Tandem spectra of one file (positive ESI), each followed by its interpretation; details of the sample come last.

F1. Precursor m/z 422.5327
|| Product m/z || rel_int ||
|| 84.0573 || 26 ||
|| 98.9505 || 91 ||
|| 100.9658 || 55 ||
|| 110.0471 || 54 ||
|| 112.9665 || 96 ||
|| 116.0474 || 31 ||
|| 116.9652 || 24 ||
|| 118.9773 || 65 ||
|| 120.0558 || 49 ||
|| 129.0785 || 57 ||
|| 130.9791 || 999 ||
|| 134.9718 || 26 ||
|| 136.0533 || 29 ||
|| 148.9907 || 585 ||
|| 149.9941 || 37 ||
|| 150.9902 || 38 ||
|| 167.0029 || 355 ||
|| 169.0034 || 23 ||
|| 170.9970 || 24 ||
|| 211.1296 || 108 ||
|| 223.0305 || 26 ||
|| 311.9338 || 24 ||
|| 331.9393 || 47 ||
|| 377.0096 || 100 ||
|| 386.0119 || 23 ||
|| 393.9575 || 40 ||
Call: Reads as inorganic or metal-containing ion. Observed at 4.0 min.

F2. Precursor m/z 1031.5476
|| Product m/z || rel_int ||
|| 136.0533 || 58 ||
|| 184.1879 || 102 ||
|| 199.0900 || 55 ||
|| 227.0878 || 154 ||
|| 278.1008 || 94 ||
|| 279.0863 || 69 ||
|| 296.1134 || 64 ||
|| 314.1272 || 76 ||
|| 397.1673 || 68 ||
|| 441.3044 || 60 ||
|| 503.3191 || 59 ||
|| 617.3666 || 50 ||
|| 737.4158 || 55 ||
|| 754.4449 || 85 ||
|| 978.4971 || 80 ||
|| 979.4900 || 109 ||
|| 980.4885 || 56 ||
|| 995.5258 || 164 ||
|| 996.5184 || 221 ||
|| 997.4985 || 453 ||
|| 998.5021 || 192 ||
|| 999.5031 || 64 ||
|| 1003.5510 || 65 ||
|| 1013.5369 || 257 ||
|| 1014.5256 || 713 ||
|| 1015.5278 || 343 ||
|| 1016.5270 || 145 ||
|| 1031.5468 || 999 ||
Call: Precursor loses H2O to 1013.5369, 2 H2O to 995.5258. Observed at 4.1 min.

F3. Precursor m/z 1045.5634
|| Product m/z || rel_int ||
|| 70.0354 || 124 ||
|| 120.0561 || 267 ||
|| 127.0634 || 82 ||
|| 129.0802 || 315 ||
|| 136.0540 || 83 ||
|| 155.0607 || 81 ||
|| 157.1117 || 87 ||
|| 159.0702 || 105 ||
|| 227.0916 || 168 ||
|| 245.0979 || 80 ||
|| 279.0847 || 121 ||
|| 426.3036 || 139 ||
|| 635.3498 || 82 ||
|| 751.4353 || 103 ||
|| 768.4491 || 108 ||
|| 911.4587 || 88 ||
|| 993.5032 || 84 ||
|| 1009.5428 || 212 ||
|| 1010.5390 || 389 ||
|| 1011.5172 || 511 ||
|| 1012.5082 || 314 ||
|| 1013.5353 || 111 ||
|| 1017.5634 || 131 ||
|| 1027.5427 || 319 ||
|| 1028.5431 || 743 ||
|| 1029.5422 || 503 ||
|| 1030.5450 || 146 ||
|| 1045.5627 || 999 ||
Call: Precursor loses CH4O to 1013.5353, 2 H2O to 1009.5428. By mass alone: 155.0607 C10H7N2+, 120.0561 C6H6N3+. Observed at 4.2 min.

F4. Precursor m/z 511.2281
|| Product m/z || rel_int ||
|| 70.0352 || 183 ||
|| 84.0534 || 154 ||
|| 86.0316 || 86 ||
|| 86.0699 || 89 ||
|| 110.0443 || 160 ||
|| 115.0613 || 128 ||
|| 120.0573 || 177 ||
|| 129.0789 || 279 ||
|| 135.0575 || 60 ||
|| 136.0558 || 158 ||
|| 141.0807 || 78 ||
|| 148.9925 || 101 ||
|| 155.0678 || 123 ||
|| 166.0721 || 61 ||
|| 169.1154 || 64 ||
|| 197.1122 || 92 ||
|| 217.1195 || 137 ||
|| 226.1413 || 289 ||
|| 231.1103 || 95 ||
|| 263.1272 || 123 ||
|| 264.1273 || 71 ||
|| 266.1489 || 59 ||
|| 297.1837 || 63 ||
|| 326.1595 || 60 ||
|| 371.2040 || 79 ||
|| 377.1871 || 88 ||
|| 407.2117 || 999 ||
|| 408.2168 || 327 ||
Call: By mass alone: 166.0721 C6H8N5O+. Observed at 4.3 min.

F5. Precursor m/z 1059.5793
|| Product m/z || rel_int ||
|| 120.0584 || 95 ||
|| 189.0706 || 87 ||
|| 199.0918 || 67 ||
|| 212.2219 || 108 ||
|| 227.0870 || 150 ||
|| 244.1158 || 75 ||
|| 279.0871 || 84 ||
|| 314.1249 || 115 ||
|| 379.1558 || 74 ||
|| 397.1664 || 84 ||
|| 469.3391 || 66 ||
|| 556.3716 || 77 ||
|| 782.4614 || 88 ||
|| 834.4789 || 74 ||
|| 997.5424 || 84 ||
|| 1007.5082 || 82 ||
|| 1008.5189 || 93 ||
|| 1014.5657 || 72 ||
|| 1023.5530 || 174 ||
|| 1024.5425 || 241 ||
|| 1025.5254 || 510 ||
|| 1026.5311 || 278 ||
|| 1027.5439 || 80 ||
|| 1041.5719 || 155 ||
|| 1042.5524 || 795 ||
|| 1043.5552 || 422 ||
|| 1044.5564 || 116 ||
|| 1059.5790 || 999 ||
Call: Precursor loses NH3 to 1042.5524, H2O + NH3 to 1024.5425. Observed at 4.4 min.

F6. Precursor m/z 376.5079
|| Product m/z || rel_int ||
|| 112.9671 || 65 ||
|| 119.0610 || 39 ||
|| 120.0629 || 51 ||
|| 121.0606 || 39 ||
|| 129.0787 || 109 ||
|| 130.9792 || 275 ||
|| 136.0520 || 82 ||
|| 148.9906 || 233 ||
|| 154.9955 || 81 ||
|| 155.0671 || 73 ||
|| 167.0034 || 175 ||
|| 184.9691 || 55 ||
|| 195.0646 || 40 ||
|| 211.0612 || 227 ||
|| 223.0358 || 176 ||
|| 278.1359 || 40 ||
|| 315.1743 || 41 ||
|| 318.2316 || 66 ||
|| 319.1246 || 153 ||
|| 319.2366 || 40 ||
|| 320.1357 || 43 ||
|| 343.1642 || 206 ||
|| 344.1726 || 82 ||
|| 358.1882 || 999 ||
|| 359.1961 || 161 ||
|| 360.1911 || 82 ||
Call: Reads as inorganic or metal-containing ion. A better scan would help confirm this. Observed at 4.6 min.

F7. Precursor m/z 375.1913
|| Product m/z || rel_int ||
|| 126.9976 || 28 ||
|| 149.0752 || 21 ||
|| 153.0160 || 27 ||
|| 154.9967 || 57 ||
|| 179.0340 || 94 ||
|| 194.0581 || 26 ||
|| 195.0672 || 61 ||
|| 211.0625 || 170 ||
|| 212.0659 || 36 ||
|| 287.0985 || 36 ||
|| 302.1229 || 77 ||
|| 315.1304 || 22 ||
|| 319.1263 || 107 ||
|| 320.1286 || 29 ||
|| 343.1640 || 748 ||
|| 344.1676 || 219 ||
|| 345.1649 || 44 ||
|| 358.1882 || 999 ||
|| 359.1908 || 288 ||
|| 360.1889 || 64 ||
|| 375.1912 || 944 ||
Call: Best ion formula, uncertain: C20H27N2O5+. This ion alone may not settle the call. Observed at 4.6 min.

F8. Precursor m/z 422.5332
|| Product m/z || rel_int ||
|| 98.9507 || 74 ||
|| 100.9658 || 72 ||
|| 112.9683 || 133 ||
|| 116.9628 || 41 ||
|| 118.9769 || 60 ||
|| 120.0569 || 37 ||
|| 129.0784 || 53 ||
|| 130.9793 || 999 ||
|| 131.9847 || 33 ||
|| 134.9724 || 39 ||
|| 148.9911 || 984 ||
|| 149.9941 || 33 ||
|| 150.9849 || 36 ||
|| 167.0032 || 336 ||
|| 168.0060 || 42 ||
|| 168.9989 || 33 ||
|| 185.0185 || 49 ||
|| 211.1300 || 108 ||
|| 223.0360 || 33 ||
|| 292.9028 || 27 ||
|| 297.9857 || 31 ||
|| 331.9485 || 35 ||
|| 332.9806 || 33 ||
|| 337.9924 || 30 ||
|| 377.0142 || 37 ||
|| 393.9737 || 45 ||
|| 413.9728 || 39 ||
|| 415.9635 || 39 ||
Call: Reads as inorganic or metal-containing ion. Observed at 4.7 min.

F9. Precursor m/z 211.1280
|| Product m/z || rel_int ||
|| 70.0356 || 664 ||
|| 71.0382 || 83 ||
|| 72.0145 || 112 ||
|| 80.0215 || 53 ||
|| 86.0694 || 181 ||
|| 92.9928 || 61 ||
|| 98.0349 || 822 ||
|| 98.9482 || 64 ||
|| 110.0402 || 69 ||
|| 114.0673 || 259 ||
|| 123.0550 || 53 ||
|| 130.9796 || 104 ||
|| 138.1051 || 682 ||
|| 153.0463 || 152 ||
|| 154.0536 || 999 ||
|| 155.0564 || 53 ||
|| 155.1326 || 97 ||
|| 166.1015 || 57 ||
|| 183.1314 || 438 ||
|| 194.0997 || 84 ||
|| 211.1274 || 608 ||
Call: No annotation. Observed at 5.1 min.

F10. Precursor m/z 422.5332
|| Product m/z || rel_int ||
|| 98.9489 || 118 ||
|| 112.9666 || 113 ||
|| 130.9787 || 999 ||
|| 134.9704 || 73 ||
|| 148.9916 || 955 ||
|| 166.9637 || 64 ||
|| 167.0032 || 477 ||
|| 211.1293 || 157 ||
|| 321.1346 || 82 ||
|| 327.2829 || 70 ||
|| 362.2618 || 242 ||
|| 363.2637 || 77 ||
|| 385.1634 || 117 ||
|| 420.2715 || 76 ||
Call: Reads as inorganic or metal-containing ion. Observed at 5.3 min.

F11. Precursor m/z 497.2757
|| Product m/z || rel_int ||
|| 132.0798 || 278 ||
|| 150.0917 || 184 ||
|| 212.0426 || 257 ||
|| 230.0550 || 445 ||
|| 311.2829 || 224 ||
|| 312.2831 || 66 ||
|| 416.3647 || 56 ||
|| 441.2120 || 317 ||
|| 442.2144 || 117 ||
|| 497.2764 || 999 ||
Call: Best ion formula, uncertain: C26H34N8NaO+. A better scan would help confirm this. Observed at 5.7 min.

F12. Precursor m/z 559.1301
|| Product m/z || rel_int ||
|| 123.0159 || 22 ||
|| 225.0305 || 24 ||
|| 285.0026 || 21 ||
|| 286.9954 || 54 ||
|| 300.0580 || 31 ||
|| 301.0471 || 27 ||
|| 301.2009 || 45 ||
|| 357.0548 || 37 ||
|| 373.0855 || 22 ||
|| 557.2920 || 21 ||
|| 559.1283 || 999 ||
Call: Best ion formula, uncertain: C26H25ClN6NaO3S+. A better scan would help confirm this. Observed at 6.2 min.
Possible structures for C26H25ClN6O3S [M+Na]+ (probability): N#CCCN(C1CCCC1)S(=O)(=O)c1ccc(Nc2ncc3c(n2)-c2ccc(Cl)cc2NC(=O)C3)cc1: 0.08; [C-]#[N+]CCN(C1CCCC1)S(=O)(=O)c1ccc(Nc2ncc3c(n2)-c2ccc(Cl)cc2NC(=O)C3)cc1: 0.03; other: 0.89

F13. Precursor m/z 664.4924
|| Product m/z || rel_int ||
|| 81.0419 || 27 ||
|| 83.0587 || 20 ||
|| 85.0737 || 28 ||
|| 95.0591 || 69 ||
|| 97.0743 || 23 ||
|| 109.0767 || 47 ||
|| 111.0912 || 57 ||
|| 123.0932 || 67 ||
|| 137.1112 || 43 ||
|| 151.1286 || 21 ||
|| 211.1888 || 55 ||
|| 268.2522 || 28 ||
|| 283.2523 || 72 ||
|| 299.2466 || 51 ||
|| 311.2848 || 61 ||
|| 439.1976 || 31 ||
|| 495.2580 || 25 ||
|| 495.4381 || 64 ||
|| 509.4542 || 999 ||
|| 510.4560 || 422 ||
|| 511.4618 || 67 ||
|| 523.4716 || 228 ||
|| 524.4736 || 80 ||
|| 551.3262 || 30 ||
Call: The ion is C35H71NO8P+. Observed at 6.3 min.

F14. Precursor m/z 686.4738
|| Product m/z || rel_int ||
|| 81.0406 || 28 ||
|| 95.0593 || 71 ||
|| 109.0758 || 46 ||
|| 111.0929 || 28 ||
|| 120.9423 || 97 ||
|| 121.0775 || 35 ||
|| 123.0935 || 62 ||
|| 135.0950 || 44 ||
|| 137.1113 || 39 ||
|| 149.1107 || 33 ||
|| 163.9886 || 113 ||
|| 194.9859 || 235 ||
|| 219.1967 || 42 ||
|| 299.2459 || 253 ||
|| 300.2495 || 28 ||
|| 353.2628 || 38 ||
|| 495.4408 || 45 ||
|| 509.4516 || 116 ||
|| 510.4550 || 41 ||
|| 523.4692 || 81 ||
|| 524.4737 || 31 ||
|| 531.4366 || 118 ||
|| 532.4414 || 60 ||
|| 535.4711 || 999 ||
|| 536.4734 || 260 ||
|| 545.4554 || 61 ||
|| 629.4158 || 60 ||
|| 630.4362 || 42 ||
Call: Peaks explained: 545.4554 C33H62NaO4+, 531.4366 C32H60NaO4+, 523.4692 C31H64NaO4+. Best ion formula, uncertain: C35H70NNaO8P+. Observed at 6.5 min.

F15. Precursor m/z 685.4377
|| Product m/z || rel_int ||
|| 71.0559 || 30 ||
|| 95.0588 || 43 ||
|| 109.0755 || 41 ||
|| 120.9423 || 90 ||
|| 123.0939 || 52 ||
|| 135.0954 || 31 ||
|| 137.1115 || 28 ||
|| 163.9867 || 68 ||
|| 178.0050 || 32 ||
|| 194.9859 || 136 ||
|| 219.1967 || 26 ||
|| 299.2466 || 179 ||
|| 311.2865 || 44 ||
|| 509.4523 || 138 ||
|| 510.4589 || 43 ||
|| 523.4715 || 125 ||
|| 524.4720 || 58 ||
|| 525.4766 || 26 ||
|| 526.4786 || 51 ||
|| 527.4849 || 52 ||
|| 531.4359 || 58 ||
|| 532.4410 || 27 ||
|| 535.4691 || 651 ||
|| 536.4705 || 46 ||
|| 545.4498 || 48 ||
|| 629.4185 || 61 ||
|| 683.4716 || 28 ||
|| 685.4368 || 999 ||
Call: Best ion formula, uncertain: C42H63NaO4P+. A better scan would help confirm this. Observed at 6.6 min.

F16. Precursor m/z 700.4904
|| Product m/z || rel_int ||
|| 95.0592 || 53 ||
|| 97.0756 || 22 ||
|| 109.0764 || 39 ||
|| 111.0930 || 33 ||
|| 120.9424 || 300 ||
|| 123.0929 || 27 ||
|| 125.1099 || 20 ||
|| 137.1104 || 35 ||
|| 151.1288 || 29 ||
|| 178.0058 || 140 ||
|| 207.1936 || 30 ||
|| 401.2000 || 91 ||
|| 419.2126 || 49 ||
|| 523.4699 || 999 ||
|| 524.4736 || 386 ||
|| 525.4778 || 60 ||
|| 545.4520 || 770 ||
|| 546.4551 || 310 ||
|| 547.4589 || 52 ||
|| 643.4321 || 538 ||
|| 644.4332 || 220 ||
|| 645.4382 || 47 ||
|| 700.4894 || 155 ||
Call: Likely formula C36H72NO8P ([M+Na]+, ion C36H72NNaO8P+). Observed at 6.7 min.
Possible structures for C36H72NO8P [M+Na]+ (probability): CCCCCCCCCCCCCCC(=O)OCC(COP(=O)(O)OCCNC)OC(=O)CCCCCCCCCCCCCC: 0.30; CCCCCCCCCCCCCCCC(=O)OC(COC(=O)CCCCCCCCCCCCC)COP(=O)(O)OCCNC: 0.13; CCCCCCCCCCCCCCCC(=O)OCC(COP(=O)(O)OCCNC)OC(=O)CCCCCCCCCCCCC: 0.09; other: 0.48

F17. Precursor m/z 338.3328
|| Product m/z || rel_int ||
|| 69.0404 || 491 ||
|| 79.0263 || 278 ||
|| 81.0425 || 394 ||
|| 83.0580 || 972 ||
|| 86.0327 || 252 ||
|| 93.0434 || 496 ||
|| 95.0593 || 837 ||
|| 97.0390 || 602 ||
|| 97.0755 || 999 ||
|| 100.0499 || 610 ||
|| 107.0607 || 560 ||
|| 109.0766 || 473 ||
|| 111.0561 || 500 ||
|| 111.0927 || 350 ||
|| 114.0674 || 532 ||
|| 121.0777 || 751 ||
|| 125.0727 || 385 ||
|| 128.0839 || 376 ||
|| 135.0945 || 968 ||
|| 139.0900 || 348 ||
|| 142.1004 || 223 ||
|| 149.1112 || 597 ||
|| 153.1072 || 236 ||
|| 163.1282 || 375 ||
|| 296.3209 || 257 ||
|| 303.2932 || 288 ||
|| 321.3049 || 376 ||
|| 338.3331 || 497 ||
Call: Precursor loses NH3 to 321.3049, C2H2O to 296.3209. By mass alone: 109.0766 C6H9N2+, 107.0607 C6H7N2+, 97.0755 C5H9N2+. Observed at 6.8 min.

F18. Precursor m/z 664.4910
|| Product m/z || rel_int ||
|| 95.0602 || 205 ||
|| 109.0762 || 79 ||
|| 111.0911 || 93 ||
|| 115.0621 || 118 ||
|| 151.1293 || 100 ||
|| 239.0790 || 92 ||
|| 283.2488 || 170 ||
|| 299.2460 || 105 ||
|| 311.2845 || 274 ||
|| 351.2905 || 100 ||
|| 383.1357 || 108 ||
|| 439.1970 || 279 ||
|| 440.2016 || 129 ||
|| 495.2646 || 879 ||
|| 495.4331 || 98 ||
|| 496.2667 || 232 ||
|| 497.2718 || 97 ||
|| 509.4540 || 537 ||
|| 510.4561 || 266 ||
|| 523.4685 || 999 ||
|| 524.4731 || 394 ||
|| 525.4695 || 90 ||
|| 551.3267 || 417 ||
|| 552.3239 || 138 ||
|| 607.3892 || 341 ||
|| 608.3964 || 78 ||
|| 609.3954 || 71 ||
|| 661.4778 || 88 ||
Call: Best ion formula, uncertain: C35H71NO8P+. Observed at 6.9 min.

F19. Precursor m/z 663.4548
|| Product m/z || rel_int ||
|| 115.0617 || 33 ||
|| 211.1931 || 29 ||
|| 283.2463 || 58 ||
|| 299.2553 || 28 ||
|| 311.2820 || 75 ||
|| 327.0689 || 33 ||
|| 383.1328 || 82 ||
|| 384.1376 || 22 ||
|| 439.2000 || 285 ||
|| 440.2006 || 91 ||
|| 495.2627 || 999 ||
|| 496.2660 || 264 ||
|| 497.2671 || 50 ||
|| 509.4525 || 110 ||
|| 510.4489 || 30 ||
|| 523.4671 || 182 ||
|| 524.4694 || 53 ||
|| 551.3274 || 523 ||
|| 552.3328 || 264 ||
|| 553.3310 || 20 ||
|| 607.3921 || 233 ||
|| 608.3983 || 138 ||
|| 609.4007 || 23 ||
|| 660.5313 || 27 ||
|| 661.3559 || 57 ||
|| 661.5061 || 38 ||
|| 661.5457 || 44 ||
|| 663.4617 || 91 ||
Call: The ion is C42H64O4P+. A better scan would help confirm this. Observed at 7.1 min.

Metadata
Sample origin: Staphylococcus sp.
Mass spectrometer: impact HD
Study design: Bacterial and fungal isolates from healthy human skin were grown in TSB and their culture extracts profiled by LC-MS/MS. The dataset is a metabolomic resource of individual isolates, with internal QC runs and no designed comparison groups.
Sample metadata: material: culture extract of skin isolate; extract: SPE HLB, 100% MeOH elution; medium: TSB; setting: human skin isolate
Data set: Human Skin Microbiome Isolates
